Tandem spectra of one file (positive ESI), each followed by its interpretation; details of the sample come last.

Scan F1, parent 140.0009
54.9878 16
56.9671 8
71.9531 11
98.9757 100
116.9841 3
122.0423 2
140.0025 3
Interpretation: Likely inorganic or metal-containing ion. RT = 18.1 min

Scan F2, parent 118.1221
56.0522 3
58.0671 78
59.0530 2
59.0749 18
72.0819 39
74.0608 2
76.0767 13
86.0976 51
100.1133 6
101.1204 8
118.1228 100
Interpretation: Best ion formula, uncertain: C6H16NO+. The call may need more than this one scan. RT = 17.8 min

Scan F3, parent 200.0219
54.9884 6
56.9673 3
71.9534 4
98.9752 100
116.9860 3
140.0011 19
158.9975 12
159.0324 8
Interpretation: Probably not a sample metabolite as such: calcium adduct ion, CaC6H10NO4+. RT = 18.1 min

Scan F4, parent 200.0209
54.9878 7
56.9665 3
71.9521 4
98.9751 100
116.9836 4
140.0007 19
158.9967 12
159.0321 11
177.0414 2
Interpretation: Probably not a sample metabolite as such: calcium adduct ion, CaC6H10NO4+. RT = 11.5 min

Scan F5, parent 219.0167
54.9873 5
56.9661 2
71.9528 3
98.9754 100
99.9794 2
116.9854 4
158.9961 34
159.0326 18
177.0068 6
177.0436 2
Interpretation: Likely metal adduct ion. RT = 19.0 min

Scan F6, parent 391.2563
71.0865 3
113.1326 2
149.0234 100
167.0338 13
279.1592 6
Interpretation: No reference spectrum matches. Ranked ion formulas (unconfirmed): C22H35N2O4+ (94% of fragment height). RT = 14.9 min

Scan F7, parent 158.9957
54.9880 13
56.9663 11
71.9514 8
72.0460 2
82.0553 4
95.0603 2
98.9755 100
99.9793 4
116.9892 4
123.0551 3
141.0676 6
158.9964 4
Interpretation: Likely inorganic or metal-containing ion. RT = 18.0 min

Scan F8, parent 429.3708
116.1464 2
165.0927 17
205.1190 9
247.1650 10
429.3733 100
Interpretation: Best ion formula, uncertain: C29H49O2+. May be an in-source fragment. RT = 11.1 min

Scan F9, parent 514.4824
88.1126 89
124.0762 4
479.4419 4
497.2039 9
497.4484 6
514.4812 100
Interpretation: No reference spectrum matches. Ranked ion formulas (unconfirmed): C31H64NO4+ (57% of fragment height). By mass alone: 88.1126 C5H14N+. RT = 11.3 min

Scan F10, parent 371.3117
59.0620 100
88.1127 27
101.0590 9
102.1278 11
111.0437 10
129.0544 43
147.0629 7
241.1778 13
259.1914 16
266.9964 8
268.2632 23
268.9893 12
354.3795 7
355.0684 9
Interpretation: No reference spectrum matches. Formula: undetermined. By mass alone: 102.1278 C6H16N+, 88.1127 C5H14N+. RT = 15.9 min

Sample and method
Organism or sample type: Homo sapiens
Sample metadata: material: plasma; clinical group: control
Dataset: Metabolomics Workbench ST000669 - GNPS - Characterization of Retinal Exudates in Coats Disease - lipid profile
